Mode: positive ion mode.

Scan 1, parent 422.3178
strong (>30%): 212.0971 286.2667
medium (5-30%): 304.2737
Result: Ion formula probably C27H40N3O+. Eluted at 10.3 min.

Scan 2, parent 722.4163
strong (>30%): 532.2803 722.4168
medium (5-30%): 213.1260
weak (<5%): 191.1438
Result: [M+Na]+ of C42H57N3O6; best candidate, uncertain: Antioxidant TH-1790, Cc1cc(C(C)(C)C)c(O)c(C)c1Cn1c(=O)n(Cc2c(C)cc(C(C)(C)C)c(O)c2C)c(=O)n(Cc2c(C)cc(C(C)(C)C)c(O)c2C)c1=O. Eluted at 10.6 min.
Ranked candidates for C42H57N3O6 [M+Na]+: Antioxidant TH-1790, Cc1cc(C(C)(C)C)c(O)c(C)c1Cn1c(=O)n(Cc2c(C)cc(C(C)(C)C)c(O)c2C)c(=O)n(Cc2c(C)cc(C(C)(C)C)c(O)c2C)c1=O: 0.57; CCc1cc(Cn2c(=O)n(Cc3cc(CC)c(O)c(C(C)(C)C)c3)c(=O)n(Cc3cc(CC)c(O)c(C(C)(C)C)c3)c2=O)cc(C(C)(C)C)c1O: 0.04; CC(C)c1cc(Cn2c(=O)n(Cc3cc(C(C)C)c(O)c(C(C)C)c3)c(=O)n(Cc3cc(C(C)C)c(O)c(C(C)C)c3)c2=O)cc(C(C)C)c1O: 0.04; other: 0.35
Assigned peaks: 722.4168 C42H57N3NaO6+ (precursor); 532.2803 C29H39N3NaO5+; 213.1260 C13H18NaO+

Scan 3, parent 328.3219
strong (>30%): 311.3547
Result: Composition C20H42NO2+; not identified further. This scan alone may not settle the call. Some main peaks are unassigned, so the spectrum may be mixed. Eluted at 10.6 min.

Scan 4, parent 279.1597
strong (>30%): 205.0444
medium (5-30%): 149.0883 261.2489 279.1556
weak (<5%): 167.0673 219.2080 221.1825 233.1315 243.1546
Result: Composition C16H23O4+; not identified further. This scan alone may not settle the call. Some main peaks are unassigned, so the spectrum may be mixed. Eluted at 10.7 min.

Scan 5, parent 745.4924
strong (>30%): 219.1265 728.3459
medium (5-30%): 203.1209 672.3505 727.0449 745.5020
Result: Ion formula probably C44H65N4O6+. Another ion of the same compound would help confirm this. Eluted at 11.0 min.
Assigned peaks: 219.1265 C13H17NO2+•

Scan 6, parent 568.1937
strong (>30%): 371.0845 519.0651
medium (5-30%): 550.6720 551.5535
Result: Likely siloxane background ion. This scan alone may not settle the call. Eluted at 11.1 min.

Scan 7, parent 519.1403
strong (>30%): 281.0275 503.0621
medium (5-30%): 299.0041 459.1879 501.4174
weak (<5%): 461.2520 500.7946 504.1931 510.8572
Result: Likely siloxane background ion. This scan alone may not settle the call. Eluted at 11.1 min.

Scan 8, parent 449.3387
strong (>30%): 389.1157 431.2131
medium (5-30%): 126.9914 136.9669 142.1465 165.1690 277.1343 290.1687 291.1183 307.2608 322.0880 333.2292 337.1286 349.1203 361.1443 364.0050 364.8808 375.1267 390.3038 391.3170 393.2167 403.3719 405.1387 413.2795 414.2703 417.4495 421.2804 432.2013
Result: Ion formula probably C26H45N2O4+. This scan alone may not settle the call. Eluted at 11.3 min.

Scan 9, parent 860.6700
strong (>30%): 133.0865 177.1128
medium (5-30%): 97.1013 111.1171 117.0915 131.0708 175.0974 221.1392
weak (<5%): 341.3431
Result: [M+NH4]+ of C44H90O14; a weak lead is CCCCCCCCCCCCCCCCCCOCCOCCOCCOCCOCCOCCOCCOCCOCCOCCOCCOCCOCCO or something close to it. Likely class: Organooxygen compounds. Eluted at 11.4 min.
Ranked candidates for C44H90O14 [M+NH4]+: CCCCCCCCCCCCCCCCCCOCCOCCOCCOCCOCCOCCOCCOCCOCCOCCOCCOCCOCCO: 0.54; other: 0.46
Assigned peaks: 341.3431 C22H45O2+; 221.1392 C10H21O5+; 177.1128 C8H17O4+; 175.0974 C8H15O4+; 133.0865 C6H13O3+; 131.0708 C6H11O3+; 117.0915 C6H13O2+; 111.1171 C8H15+; 97.1013 C7H13+

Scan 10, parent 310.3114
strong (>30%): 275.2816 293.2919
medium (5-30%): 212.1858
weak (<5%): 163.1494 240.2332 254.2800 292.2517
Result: Ion formula probably C20H40NO+. Some main peaks are unassigned, so the spectrum may be mixed. Eluted at 11.5 min.

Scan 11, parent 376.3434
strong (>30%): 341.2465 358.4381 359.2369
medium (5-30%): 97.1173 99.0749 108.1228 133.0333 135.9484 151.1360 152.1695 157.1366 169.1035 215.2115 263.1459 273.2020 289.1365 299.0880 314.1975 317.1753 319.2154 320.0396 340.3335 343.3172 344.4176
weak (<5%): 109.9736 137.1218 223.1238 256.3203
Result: Ion formula probably C21H46NO4+. This scan alone may not settle the call. Some main peaks are unassigned, so the spectrum may be mixed. Eluted at 11.6 min.

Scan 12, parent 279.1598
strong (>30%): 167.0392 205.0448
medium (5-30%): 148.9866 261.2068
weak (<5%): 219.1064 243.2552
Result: Composition C16H23O4+; not identified further. This scan alone may not settle the call. Some main peaks are unassigned, so the spectrum may be mixed. Eluted at 11.7 min.

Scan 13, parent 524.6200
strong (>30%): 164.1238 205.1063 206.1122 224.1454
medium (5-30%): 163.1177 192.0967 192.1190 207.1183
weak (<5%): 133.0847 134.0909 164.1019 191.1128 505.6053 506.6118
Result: Likely inorganic or metal-containing ion. This scan alone may not settle the call. Eluted at 11.7 min.

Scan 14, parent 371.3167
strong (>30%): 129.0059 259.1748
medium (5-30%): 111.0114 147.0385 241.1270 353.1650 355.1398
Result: Composition C22H43O4+; not identified further. This scan alone may not settle the call. Some main peaks are unassigned, so the spectrum may be mixed. Eluted at 11.8 min.

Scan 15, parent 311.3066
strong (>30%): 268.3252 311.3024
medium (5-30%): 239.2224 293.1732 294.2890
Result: Composition C19H39N2O+; not identified further. This scan alone may not settle the call. Some main peaks are unassigned, so the spectrum may be mixed. Eluted at 11.9 min.

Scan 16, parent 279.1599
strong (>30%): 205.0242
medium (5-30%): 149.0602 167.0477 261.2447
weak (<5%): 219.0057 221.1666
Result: Composition C16H23O4+; not identified further. This scan alone may not settle the call. Some main peaks are unassigned, so the spectrum may be mixed. Eluted at 12.3 min.

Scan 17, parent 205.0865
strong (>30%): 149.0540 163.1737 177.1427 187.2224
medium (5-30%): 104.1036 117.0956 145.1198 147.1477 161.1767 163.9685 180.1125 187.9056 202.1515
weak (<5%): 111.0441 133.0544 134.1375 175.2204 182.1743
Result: Ion formula probably C12H13O3+. This scan alone may not settle the call. Some main peaks are unassigned, so the spectrum may be mixed. Eluted at 12.7 min.

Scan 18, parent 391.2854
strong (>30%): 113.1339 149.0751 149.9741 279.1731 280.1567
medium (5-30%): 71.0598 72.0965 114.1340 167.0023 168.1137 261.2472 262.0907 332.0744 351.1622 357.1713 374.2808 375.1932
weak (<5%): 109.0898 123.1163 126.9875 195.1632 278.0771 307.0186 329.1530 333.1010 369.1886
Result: Ion formula probably C24H39O4+. This scan alone may not settle the call. Some main peaks are unassigned, so the spectrum may be mixed. Eluted at 12.8 min.

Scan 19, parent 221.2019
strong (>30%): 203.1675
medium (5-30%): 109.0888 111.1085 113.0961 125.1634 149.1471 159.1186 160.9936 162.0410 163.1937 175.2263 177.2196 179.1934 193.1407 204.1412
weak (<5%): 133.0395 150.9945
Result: Ion formula probably C14H25N2+. Eluted at 12.8 min.
Assigned peaks: 203.1675 C14H21N+•

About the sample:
Instrument: LTQ Velos ETD
Preparation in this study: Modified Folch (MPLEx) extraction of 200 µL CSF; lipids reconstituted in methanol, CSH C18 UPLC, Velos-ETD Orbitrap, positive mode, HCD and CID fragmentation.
Run type: pooled QC
Method: lipidomics LC-MS/MS positive mode
Dataset: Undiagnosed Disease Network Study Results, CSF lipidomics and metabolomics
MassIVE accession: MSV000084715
